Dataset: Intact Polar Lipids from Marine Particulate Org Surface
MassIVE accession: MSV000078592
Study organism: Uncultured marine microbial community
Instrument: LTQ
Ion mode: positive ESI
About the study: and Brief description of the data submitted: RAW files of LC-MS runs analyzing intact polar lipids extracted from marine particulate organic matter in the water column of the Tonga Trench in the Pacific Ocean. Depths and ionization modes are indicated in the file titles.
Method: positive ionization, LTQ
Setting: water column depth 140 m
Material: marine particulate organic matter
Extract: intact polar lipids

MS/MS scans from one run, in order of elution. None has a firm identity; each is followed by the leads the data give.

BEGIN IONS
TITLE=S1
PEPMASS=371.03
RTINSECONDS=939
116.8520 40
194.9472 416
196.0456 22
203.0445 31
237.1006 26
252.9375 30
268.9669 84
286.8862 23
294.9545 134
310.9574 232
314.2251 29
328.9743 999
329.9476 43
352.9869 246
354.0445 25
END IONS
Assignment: Reads as inorganic or metal-containing ion.

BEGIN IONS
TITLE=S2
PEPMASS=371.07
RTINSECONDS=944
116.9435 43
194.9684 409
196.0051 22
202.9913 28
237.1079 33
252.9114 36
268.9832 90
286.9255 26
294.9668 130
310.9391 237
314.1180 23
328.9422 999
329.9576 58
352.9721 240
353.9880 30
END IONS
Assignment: Reads as inorganic or metal-containing ion.

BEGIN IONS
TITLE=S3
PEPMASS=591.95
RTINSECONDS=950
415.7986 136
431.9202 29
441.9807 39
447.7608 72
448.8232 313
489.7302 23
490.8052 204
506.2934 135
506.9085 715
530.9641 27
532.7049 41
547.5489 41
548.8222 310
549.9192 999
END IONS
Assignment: Reads as inorganic or metal-containing ion.

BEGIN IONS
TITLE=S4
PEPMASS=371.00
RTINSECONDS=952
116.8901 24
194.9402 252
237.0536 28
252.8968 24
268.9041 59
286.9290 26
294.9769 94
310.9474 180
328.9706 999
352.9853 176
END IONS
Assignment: Reads as inorganic or metal-containing ion.

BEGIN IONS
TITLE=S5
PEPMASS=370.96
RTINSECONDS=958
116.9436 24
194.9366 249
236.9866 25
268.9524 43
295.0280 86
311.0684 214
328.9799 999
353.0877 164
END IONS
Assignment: Reads as inorganic or metal-containing ion.

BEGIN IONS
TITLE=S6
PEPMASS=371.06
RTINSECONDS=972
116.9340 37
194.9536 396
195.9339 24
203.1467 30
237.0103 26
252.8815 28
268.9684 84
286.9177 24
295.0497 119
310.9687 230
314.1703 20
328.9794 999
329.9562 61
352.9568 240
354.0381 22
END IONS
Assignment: Reads as inorganic or metal-containing ion.

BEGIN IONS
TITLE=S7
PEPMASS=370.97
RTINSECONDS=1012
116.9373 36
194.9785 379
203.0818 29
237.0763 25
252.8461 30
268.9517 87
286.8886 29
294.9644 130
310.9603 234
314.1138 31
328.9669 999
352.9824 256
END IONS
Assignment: Reads as inorganic or metal-containing ion.

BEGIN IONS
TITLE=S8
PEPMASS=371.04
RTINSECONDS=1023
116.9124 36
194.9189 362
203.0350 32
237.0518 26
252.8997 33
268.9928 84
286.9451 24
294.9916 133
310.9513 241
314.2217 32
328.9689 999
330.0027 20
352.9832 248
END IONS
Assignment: Reads as inorganic or metal-containing ion.

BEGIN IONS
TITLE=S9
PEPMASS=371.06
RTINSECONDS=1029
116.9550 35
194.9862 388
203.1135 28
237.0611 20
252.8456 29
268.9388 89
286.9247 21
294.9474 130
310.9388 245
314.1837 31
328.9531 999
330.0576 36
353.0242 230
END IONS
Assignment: Reads as inorganic or metal-containing ion.

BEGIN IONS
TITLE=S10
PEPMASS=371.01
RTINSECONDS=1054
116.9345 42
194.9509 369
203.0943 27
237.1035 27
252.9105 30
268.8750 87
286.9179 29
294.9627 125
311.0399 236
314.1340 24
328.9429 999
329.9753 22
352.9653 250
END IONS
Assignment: Reads as inorganic or metal-containing ion.

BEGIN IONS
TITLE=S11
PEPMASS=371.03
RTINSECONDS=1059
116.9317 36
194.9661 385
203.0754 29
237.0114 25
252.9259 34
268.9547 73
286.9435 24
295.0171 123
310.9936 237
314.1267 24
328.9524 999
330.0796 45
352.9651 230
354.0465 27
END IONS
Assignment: Reads as inorganic or metal-containing ion.

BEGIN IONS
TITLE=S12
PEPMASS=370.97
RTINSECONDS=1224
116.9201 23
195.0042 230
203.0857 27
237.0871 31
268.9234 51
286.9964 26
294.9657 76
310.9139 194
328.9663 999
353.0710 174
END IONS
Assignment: Reads as inorganic or metal-containing ion.

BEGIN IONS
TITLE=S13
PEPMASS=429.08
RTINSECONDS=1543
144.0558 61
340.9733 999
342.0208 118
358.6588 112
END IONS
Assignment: Reads as inorganic or metal-containing ion.

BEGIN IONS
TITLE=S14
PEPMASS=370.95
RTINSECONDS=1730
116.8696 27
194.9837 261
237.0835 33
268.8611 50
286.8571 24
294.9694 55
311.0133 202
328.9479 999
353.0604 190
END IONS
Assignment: Reads as inorganic or metal-containing ion.

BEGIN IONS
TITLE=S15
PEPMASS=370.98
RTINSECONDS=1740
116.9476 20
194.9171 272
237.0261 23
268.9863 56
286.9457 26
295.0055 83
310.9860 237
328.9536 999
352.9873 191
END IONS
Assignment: Reads as inorganic or metal-containing ion.
